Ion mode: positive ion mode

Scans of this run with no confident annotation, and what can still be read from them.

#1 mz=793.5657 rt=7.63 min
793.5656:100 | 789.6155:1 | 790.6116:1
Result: Ion formula probably C40H82NaO13+. This ion alone may not settle the call.

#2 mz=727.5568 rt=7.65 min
727.5562:100 C38H79O12+ (precursor) | 133.0853:99 C6H13O3+ | 89.0586:67 C4H9O2+ | 177.1114:64 C8H17O4+
723.9697:59 | 309.1868:28 | 313.3152:27 | 357.3353:21 C22H45O3+
117.0902:18 C6H13O2+ | 134.0880:15 | 503.3134:14 | 221.1364:13 C10H21O5+
722.4584:13 | 357.3624:12 | 249.0491:12 | 265.1645:12 C12H25O6+
168.1051:11 | 710.7486:11
Result: C38H79O12+; most likely C38H78O12 as [M+H]+. No structure assigned. Confidence 0.74.
Ranked candidates for C38H78O12 [M+H]+: CCCCCCCCCCCCCCCCOCCOCCOCCOCCOCCOCCOCCOCCOCCOCCOCCO 0.38 | none of these 0.62

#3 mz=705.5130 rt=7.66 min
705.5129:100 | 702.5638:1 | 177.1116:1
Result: Ion formula probably C36H74NaO11+. This ion alone may not settle the call.

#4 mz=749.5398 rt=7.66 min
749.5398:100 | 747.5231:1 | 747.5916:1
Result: Ion formula probably C38H78NaO12+. This ion alone may not settle the call.

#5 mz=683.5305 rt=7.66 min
683.5272:100 C36H75O11+ (precursor) | 89.0589:71 C4H9O2+ | 177.1114:63 C8H17O4+ | 133.0835:52
679.9380:35 | 313.3075:28 C20H41O2+ | 357.3347:21 C22H45O3+ | 353.2205:19
265.1639:17 C12H25O6+ | 221.1380:16 C10H21O5+ | 680.4481:16 | 117.0901:15 C6H13O2+
85.1017:15 C6H13+ | 513.1946:12 | 681.4772:11 | 314.3116:11
397.2386:11 | 161.1175:10 C8H17O3+
Result: Ion formula probably C36H75O11+. This scan alone may not settle the call. Confidence 0.73.
Ranked candidates for C36H74O11 [M+H]+: CCCCCCCCCCCCCCCCOCCOCCOCCOCCOCCOCCOCCOCCOCCOCCO 0.24 | none of these 0.76

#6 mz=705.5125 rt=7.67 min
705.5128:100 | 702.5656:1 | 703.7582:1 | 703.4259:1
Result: Ion formula probably C36H74NaO11+. This ion alone may not settle the call.

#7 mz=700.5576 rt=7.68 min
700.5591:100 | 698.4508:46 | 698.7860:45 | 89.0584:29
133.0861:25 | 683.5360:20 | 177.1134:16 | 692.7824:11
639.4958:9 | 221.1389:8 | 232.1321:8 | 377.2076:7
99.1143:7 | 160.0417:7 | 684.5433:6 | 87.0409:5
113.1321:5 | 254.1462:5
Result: Ion formula probably C36H78NO11+. This scan alone may not settle the call.

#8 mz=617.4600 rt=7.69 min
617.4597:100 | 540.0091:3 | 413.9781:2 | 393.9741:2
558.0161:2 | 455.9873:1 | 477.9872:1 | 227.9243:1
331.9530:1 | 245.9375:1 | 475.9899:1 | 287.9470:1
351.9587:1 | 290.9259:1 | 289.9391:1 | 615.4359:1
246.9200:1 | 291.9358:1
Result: Ion formula probably C32H66NaO9+. This ion alone may not settle the call.

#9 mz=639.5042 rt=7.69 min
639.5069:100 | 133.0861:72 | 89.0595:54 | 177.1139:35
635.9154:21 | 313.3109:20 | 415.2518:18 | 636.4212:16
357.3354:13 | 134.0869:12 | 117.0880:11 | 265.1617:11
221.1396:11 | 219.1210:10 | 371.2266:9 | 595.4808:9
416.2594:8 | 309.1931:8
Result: Small ions: 133.0861 C6H13O3+, 89.0595 C4H9O2+. Possible markers: 133.0861 (polyethylene glycol unit), 89.0595 (polyethylene glycol unit). No formula scored well. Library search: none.

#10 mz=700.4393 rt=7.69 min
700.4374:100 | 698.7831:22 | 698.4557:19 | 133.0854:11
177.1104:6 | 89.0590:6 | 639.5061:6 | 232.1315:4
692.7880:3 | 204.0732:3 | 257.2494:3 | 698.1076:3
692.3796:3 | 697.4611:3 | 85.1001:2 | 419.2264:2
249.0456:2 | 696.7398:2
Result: Small ions: 133.0854 C6H13O3+, 89.0590 C4H9O2+. Possible markers: 133.0854 (polyethylene glycol unit), 89.0590 (polyethylene glycol unit). No formula scored well. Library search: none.

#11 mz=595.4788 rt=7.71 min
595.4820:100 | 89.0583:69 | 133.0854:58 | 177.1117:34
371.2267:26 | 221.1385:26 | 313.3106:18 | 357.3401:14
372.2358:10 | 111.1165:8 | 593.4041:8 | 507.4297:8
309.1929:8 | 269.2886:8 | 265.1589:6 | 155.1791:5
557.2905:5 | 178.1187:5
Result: Small ions: 155.1791 C11H23+, 133.0854 C6H13O3+, 111.1165 C8H15+. Possible markers: 133.0854 (polyethylene glycol unit). No formula scored well. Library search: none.

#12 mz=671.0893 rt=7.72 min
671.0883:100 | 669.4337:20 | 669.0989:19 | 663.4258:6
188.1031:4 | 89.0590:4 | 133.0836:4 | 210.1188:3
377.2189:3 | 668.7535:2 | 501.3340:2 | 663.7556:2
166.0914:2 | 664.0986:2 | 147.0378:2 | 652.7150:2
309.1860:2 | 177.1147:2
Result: Small ions: 89.0590 C4H9O2+. Possible markers: 89.0590 (polyethylene glycol unit). No formula scored well. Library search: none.

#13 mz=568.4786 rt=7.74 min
568.4780:100 C30H66NO8+ (precursor) | 551.4499:80 C30H63O8+ loss of NH3 | 89.0591:26 | 552.4572:26
133.0867:25 | 177.1081:12 | 327.2032:9 | 221.1369:8
553.4545:7 | 357.3334:7 | 134.0899:6 | 85.0997:4
155.1804:4 | 87.0438:4 C4H7O2+ | 86.1036:3 | 565.4376:3
Result: Ion formula probably C30H66NO8+. This ion alone may not settle the call. Confidence 0.87.

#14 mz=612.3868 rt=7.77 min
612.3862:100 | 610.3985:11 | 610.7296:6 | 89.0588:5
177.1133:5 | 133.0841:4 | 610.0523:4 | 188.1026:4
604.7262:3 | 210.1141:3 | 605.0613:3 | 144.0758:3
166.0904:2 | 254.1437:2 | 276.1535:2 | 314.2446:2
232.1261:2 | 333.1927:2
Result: Small ions: 144.0758 C5H10N3O2+, 89.0588 C4H9O2+. Possible markers: 89.0588 (polyethylene glycol unit). No formula scored well. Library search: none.

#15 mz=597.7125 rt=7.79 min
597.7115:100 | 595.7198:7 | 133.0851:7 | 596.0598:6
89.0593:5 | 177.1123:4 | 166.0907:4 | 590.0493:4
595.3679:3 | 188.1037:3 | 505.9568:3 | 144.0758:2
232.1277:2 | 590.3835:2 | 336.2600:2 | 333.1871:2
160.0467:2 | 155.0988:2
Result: Small ions: 144.0758 C5H10N3O2+, 89.0593 C4H9O2+. Possible markers: 89.0593 (polyethylene glycol unit). No formula scored well. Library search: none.

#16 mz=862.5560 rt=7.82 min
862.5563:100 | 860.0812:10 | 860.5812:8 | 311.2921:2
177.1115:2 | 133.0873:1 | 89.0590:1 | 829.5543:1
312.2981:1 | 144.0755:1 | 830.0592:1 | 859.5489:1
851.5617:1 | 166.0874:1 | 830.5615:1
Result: Small ions: 144.0755 C5H10N3O2+, 89.0590 C4H9O2+. No formula scored well. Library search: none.

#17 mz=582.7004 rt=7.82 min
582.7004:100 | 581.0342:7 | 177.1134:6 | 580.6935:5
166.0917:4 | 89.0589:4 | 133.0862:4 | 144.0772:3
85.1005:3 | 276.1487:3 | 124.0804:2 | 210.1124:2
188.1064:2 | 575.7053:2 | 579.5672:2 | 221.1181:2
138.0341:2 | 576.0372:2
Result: Small ions: 89.0589 C4H9O2+, 85.1005 C6H13+. Possible markers: 89.0589 (polyethylene glycol unit). No formula scored well. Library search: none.

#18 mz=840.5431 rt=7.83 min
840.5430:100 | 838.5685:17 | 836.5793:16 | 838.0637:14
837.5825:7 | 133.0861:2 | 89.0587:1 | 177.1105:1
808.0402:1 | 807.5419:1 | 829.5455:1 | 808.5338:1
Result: Small ions: 133.0861 C6H13O3+, 89.0587 C4H9O2+. No formula scored well. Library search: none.

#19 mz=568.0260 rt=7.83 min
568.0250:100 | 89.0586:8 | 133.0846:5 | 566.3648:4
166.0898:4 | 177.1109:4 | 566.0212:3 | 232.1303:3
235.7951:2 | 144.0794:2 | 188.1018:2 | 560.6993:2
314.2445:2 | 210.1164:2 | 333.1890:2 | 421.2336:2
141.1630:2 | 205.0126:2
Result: Small ions: 141.1630 C10H21+, 89.0586 C4H9O2+. Possible markers: 89.0586 (polyethylene glycol unit). No formula scored well. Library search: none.

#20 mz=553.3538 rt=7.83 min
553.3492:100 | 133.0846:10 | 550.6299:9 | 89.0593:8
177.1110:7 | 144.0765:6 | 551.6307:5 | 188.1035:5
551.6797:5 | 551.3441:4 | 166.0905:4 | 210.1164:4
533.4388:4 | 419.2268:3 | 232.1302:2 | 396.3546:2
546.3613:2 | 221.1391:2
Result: Small ions: 89.0593 C4H9O2+. Possible markers: 89.0593 (polyethylene glycol unit). No formula scored well. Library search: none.

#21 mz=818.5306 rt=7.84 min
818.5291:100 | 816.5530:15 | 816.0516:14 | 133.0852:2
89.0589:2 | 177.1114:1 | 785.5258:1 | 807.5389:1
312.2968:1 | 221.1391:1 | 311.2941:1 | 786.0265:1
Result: Ion formula probably C46H77NO9P+. This scan alone may not settle the call.

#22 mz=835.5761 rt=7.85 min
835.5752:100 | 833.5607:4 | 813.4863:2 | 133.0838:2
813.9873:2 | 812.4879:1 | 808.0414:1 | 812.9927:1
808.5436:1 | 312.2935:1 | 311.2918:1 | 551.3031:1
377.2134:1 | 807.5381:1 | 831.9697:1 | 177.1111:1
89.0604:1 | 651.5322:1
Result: Ion formula probably C42H84NaO14+. This ion alone may not settle the call.

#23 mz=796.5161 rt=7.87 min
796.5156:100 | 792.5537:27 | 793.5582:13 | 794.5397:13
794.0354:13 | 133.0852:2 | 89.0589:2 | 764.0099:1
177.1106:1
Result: Small ions: 133.0852 C6H13O3+, 89.0589 C4H9O2+. No formula scored well. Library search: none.

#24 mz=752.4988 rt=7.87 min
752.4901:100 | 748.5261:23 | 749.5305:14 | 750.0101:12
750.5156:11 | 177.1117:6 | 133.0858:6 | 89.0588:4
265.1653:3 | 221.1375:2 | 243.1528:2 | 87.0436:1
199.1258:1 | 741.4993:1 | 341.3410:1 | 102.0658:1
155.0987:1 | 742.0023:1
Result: Small ions: 133.0858 C6H13O3+, 89.0588 C4H9O2+, 87.0436 C4H7O2+. Possible markers: 133.0858 (polyethylene glycol unit), 89.0588 (polyethylene glycol unit). No formula scored well. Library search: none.

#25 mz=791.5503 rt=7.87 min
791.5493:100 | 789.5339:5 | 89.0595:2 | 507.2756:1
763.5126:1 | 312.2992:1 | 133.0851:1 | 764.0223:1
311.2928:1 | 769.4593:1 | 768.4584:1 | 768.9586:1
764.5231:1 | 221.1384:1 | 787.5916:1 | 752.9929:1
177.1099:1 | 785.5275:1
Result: Ion formula probably C40H80NaO13+.
